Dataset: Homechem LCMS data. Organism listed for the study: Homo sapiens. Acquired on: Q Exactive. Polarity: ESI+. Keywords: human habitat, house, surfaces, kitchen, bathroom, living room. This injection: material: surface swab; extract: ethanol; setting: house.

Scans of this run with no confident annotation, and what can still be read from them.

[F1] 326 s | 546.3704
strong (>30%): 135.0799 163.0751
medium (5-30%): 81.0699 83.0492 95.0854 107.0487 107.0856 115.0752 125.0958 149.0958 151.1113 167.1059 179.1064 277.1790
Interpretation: By mass alone: 151.1113 C10H15O+, 149.0958 C10H13O+, 135.0799 C9H11O+, 125.0958 C8H13O+, 115.0752 C6H11O2+, 107.0856 C8H11+, 107.0487 C7H7O+, 95.0854 C7H11+, 83.0492 C5H7O+, 81.0699 C6H9+. Formula candidates: C32H53NO4P+, score 0.16. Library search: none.

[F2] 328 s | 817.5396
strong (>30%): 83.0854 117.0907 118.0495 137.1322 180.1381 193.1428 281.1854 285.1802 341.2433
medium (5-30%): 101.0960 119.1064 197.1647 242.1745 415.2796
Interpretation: By mass alone: 137.1322 C10H17+, 119.1064 C6H15O2+, 118.0495 C4H8NO3+, 117.0907 C6H13O2+, 101.0960 C6H13O+, 83.0854 C6H11+. Formula: undetermined. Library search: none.

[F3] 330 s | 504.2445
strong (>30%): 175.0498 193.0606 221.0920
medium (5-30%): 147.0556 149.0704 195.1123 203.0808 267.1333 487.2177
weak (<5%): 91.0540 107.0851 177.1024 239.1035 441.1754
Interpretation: Tentative composition C24H34N5O7+.
Fragment ions: 91.0540 = C7H7+; 147.0556 = C8H7N2O+; 149.0704 = C8H9N2O+; 175.0498 = C9H7N2O2+; 177.1024 = C10H13N2O+; 193.0606 = C9H9N2O3+; 195.1123 = C10H15N2O2+; 203.0808 = C11H11N2O2+; 221.0920 = C11H13N2O3+; 267.1333 = C13H19N2O4+; 441.1754 = C22H25N4O6+ (loss of C2H9NO); 487.2177 = C24H31N4O7+ (loss of NH3)

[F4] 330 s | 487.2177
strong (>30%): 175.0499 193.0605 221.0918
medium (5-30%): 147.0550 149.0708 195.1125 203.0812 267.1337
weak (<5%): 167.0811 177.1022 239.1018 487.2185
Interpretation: Formula candidates: C24H31N4O7+, score 0.21. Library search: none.

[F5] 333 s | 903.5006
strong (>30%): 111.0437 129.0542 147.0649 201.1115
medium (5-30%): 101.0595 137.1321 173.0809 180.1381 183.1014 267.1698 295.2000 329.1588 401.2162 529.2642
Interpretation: By mass alone: 147.0649 C6H11O4+, 137.1321 C10H17+, 129.0542 C6H9O3+, 111.0437 C6H7O2+, 101.0595 C5H9O2+. Formula: undetermined. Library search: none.

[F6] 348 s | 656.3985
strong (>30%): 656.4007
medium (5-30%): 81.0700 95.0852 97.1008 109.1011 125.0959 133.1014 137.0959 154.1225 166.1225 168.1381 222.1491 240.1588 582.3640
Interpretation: Formula candidates: C34H58NO11+, score 0.60. Assuming C34H58NO11+: main product ions: 582.3640 C31H52NO9+, 240.1588 C13H22NO3+, 222.1491 C13H20NO2+, 168.1381 C10H18NO+, 166.1225 C10H16NO+, 154.1225 C9H16NO+, 137.0959 C9H13O+, 133.1014 C10H13+, 125.0959 C8H13O+, 109.1011 C8H13+, 97.1008 C7H13+, 95.0852 C7H11+, 81.0700 C6H9+. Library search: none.

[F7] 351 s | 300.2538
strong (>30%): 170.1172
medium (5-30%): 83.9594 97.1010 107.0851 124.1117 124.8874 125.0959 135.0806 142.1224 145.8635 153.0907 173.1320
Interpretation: Ion C17H34NO3+, likely [M+H]+ of C17H33NO3; structure open. Class: Fatty Acyls.
Fragment ions: 97.1010 = C7H13+; 107.0851 = C8H11+; 124.1117 = C8H14N+; 125.0959 = C8H13O+; 135.0806 = C9H11O+; 142.1224 = C8H16NO+; 153.0907 = C9H13O2+; 170.1172 = C9H16NO2+
Candidates for C17H33NO3 [M+H]+, with the chance of each: CCCCCCCCOC(=O)CCCCCCCC(N)=O (in silico) (11%); 9-(octylamino)-9-oxononanoic acid, CCCCCCCCNC(=O)CCCCCCCC(=O)O (5%); not listed (84%)

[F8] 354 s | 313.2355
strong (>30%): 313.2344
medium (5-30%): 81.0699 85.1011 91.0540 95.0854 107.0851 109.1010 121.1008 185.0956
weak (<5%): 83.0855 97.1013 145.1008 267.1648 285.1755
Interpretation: By mass alone: 121.1008 C9H13+, 109.1010 C8H13+, 107.0851 C8H11+, 97.1013 C7H13+, 95.0854 C7H11+, 91.0540 C7H7+, 85.1011 C6H13+, 83.0855 C6H11+, 81.0699 C6H9+. Formula candidates: C18H33O4+, score 0.32. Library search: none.
